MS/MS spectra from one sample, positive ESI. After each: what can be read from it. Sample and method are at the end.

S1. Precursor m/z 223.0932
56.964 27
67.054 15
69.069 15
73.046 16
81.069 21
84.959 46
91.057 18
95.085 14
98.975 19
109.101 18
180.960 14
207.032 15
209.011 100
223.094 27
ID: Ion C10H16NaO4+, likely [M+Na]+ of C10H16O4; structure open. Some main peaks are unassigned, so the spectrum may be mixed. RT 9.0 min.

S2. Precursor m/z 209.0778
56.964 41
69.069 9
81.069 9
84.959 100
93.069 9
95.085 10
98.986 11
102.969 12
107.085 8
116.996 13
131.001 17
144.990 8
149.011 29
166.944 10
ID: Tentative composition C9H14NaO4+. Possibly formed in the source. Some main peaks are unassigned, so the spectrum may be mixed. RT 8.4 min.

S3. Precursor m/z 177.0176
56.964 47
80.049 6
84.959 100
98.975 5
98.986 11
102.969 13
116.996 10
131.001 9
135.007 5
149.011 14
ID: Probably not a sample metabolite as such: calcium adduct ion, CaC4H8N3ONa+. RT 8.7 min.

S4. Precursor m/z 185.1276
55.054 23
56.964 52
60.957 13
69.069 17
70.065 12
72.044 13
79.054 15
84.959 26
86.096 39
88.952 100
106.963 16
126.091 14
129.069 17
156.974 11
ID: The ion is C9H17N2O2+. This scan alone may not settle the call. Some main peaks are unassigned, so the spectrum may be mixed. RT 9.0 min.

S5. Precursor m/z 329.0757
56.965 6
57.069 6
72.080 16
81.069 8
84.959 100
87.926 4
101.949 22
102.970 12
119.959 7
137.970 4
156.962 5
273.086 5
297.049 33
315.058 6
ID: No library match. No confident formula. Losses from the precursor: CH4O to 297.049. Fragments with one fitting formula: 81.069 C6H9+, 72.080 C4H10N+, 57.069 C4H9+. RT 8.4 min.

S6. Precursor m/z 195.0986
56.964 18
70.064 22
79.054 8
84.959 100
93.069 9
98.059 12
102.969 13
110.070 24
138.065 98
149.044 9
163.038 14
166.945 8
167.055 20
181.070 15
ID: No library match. No confident formula. Fragments with one fitting formula: 149.044 C6H5N4O+, 138.065 C6H8N3O+, 110.070 C5H8N3+, 93.069 C7H9+, 70.064 C4H8N+. RT 8.3 min.

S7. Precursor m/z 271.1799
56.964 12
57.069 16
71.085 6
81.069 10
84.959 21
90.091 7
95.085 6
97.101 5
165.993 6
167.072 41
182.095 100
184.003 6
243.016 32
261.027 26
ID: Tentatively Doxylamine, CN(C)CCOC(C)(c1ccccc1)c1ccccn1 (C17H22N2O, [M+H]+). Class: Benzene and substituted derivatives. RT 8.3 min.
Peak assignments: 182.095 C13H12N+ loss of C4H11NO; 167.072 C12H9N+•; 97.101 C7H13+; 95.085 C7H11+; 90.091 C4H12NO+; 81.069 C6H9+; 71.085 C5H11+; 57.069 C4H9+
Ranked candidates for C17H22N2O [M+H]+: 65% Doxylamine, CN(C)CCOC(C)(c1ccccc1)c1ccccn1; 35% none of these

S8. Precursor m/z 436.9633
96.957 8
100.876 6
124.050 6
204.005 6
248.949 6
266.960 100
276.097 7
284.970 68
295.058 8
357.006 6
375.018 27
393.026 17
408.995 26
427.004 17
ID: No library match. Candidate ion formulas, none certain: C19H11Cl2O6S+ 0.17. Fragments with one fitting formula: 124.050 C5H6N3O+. RT 8.5 min.

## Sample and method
Species: Homo sapiens
Acquired on: Orbitrap Fusion Lumos
This injection: extract: cold ethanol protein precipitation; group: suite 2 material B; method: C18 HSS T3, positive mode; material: plasma (NIST RM 8231 suite)
Data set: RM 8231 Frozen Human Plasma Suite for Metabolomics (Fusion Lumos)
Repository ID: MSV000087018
